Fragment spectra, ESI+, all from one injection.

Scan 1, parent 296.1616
87.0445=16 <C4H7O2+>
108.0438=14 <C6H6NO+>
136.0402=11 <C7H6NO2+>
148.0754=22 <C9H10NO+>
149.1068=10 <C9H13N2+>
150.0533=15
150.0914=19 <C9H12NO+>
160.0385=11 <C9H6NO2+>
160.0761=17 <C10H10NO+>
161.1071=10 <C10H13N2+>
166.0864=20 <C9H12NO2+>
175.0873=12 <C10H11N2O+>
176.0713=18 <C10H10NO2+>
178.0869=54 <C10H12NO2+>
194.0815=100 <C10H12NO3+>
196.0967=10 <C10H14NO3+>
203.0821=13 <C11H11N2O2+ (loss of C3H11NO2)>
204.0658=15 <C11H10NO3+ (loss of C3H12N2O)>
206.0801=9 <C11H12NO3+ (loss of C3H10N2O)>
209.0929=11 <C10H13N2O3+ (loss of C4H9NO)>
221.0924=17 <C11H13N2O3+ (loss of C3H9NO)>
222.0770=60 <C11H12NO4+ (loss of C3H10N2)>
233.1291=9 <C13H17N2O2+ (loss of CH5NO2)>
235.1817=8
236.0914=16 <C12H14NO4+ (loss of C2H8N2)>
246.0762=23
261.1246=14 <C14H17N2O3+ (loss of H2O + NH3)>
264.0868=24
Result: Ion formula probably C14H22N3O4+. (p = 0.59). RT 0.7 min.

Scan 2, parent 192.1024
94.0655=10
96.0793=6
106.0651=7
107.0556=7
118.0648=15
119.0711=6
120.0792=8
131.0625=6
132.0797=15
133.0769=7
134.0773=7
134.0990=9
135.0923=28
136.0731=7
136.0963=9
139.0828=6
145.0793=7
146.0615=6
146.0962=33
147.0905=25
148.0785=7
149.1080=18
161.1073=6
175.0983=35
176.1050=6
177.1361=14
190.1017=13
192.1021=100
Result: Composition C11H14NO2+; not identified further. RT 0.7 min.

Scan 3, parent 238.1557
98.0600=13 <C5H8NO+>
107.0596=13 <C6H7N2+>
108.0668=11
109.0769=15 <C6H9N2+>
120.0794=8
123.0920=54 <C7H11N2+>
124.0756=18 <C7H10NO+>
132.0808=9 <C9H10N+>
134.0977=7
135.0918=56 <C8H11N2+>
137.0716=30 <C7H9N2O+>
138.0911=11 <C8H12NO+>
146.0830=14 <C9H10N2+•>
147.0909=10 <C9H11N2+ (loss of C3H9NO2)>
148.0767=12
149.1084=19
152.0724=17
159.0906=8
161.1074=18 <C10H13N2+ (loss of C2H7NO2)>
163.0867=11 <C9H11N2O+ (loss of C3H9NO)>
163.1210=8
166.0855=47 <C9H12NO2+ (loss of C3H8N2)>
178.0847=18
179.1181=100 <C10H15N2O+ (loss of C2H5NO)>
180.1214=11
194.0811=31
219.1139=9
236.1469=20
Result: Ion formula probably C12H20N3O2+. (p = 0.57). RT 0.8 min.

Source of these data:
Sample origin: Solanum tuberosum
MS platform: maXis
Preparation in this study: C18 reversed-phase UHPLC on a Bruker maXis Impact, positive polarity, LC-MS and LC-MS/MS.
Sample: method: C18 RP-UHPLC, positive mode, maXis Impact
Study: Food potato 2018
